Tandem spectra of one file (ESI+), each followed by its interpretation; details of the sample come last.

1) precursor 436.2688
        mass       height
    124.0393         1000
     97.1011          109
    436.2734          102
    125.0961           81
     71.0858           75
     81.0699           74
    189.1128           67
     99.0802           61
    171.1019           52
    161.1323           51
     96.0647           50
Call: Best ion formula, uncertain: C24H38NO6+. The call may need more than this one scan. (p = 0.54). Observed at 4.0 min.
Annotated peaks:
- m/z 436.2734 precursor
- m/z 189.1128 C9H17O4+
- m/z 171.1019 C9H15O3+
- m/z 161.1323 C12H17+
- m/z 125.0961 C8H13O+
- m/z 99.0802 C6H11O+
- m/z 97.1011 C7H13+
- m/z 81.0699 C6H9+
- m/z 71.0858 C5H11+

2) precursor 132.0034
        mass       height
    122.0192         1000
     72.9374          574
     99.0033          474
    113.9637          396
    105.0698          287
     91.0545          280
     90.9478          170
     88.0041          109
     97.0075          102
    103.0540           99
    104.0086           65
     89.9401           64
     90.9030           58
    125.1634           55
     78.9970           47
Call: No formula scored well. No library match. Observed at 4.0 min.

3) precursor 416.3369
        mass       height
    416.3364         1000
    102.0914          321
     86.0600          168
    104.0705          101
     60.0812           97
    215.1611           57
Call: Best ion formula, uncertain: C23H46NO5+. A better scan would help confirm this. (p = 0.87). Observed at 4.0 min.
Annotated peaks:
- m/z 416.3364 precursor
- m/z 104.0705 C4H10NO2+
- m/z 102.0914 C5H12NO+
- m/z 86.0600 C4H8NO+
- m/z 60.0812 C3H10N+

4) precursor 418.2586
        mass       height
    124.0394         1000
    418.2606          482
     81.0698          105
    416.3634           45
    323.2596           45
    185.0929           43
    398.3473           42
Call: By mass alone: 124.0394 C6H6NO2+, 81.0698 C6H9+. Tentative formulas, best first: C24H36NO5+ (49% of fragment height). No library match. Observed at 4.3 min.

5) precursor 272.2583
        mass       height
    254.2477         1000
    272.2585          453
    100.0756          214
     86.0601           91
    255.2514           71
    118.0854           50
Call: C16H34NO2+; most likely C16H33NO2 as [M+H]+. No structure assigned. (p = 0.81). Observed at 5.2 min.
Candidates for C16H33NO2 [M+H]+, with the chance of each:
- 11% CCCCCCCCCCCCN1CCOC(O)C1 (in silico)
- 89% other
Annotated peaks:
- m/z 272.2585 precursor
- m/z 254.2477 C16H32NO+ (loss of H2O)
- m/z 118.0854 C5H12NO2+
- m/z 100.0756 C5H10NO+
- m/z 86.0601 C4H8NO+

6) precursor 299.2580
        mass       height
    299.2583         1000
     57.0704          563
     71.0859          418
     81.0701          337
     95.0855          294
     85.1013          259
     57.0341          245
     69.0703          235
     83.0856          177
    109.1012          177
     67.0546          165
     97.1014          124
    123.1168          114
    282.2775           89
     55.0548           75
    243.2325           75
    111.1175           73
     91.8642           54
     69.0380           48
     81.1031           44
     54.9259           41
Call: A weak lead: MG 15:0, C18H36O4, [M+H-H2O]+. (p = 0.52). Observed at 5.8 min.
Annotated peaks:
- m/z 299.2583 precursor
- m/z 243.2325 C15H31O2+ (loss of C3H4O)
- m/z 123.1168 C9H15+
- m/z 111.1175 C8H15+
- m/z 109.1012 C8H13+
- m/z 97.1014 C7H13+
- m/z 95.0855 C7H11+
- m/z 85.1013 C6H13+
- m/z 83.0856 C6H11+
- m/z 81.0701 C6H9+
- m/z 71.0859 C5H11+
- m/z 69.0703 C5H9+
- m/z 67.0546 C5H7+
- m/z 57.0704 C4H9+
- m/z 57.0341 C3H5O+
- m/z 55.0548 C4H7+

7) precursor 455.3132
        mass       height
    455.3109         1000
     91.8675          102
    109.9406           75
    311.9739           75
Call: Ion formula C27H44NaO4+; adduct and structure open. This ion alone may not settle the call. Observed at 6.8 min.

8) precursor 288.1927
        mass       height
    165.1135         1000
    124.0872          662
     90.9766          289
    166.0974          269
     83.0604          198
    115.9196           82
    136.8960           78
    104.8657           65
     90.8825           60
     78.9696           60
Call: By mass alone: 165.1135 C8H13N4+, 124.0872 C6H10N3+, 83.0604 C4H7N2+. No formula scored well. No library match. Observed at 11.9 min.

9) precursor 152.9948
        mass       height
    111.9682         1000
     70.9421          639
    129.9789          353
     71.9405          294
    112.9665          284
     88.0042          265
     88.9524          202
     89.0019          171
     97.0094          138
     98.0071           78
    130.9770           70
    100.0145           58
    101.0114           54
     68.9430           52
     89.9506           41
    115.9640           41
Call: Reads as inorganic or metal-containing ion. (p = 0.80). Observed at 11.9 min.

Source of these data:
Source given for the study: Rhinoceros
MS platform: Q Exactive
Study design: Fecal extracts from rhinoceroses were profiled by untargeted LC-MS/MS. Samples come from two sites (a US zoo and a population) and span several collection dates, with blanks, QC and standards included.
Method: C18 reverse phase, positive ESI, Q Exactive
Study: SD Zoo - Rhino fecal samples 2019
